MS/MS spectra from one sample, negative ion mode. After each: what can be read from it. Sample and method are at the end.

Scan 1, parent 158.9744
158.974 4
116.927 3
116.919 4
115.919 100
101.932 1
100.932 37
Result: Likely inorganic or metal-containing ion. Confidence 0.80. It comes off at 1872 s. Energy setting: 21.5.

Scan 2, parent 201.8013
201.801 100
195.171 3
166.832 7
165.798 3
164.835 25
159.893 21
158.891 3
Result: Likely inorganic or metal-containing ion. Confidence 0.80. It comes off at 1871 s. Energy setting: 21.5.

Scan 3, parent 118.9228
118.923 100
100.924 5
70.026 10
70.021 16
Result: Likely inorganic or metal-containing ion. This scan alone may not settle the call. Confidence 0.78. The spectrum may be mixed. It comes off at 1871 s. Energy setting: 21.5.

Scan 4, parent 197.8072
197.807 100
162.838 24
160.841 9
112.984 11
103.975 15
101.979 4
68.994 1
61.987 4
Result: Likely inorganic or metal-containing ion. Confidence 0.80. It comes off at 1872 s. Energy setting: 21.5.

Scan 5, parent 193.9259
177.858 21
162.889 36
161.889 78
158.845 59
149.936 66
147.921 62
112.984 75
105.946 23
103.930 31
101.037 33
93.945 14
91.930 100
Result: Likely inorganic or metal-containing ion. Confidence 0.80. The spectrum may be mixed. It comes off at 1873 s. Energy setting: 21.5.

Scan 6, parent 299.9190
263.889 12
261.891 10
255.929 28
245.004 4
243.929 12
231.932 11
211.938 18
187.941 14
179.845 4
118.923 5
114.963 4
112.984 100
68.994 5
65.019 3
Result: Likely inorganic or metal-containing ion. Confidence 0.80. It comes off at 1871 s. Energy setting: 21.5.

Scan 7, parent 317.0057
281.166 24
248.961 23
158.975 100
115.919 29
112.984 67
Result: Likely inorganic or metal-containing ion. Confidence 0.80. It comes off at 1873 s. Energy setting: 21.5.

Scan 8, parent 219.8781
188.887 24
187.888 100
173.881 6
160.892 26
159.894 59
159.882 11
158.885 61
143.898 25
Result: Likely inorganic or metal-containing ion. Confidence 0.80. It comes off at 1872 s. Energy setting: 21.5.

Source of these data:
Sample origin: Solanum lycopersicum
MS platform: Thermo Q Exactive Plus Orbitrap
Material: roots
Method: C30 reversed phase, negative mode
Treatment: hypoxia (48 h waterlogging)
Strain: Moneymaker
Extract: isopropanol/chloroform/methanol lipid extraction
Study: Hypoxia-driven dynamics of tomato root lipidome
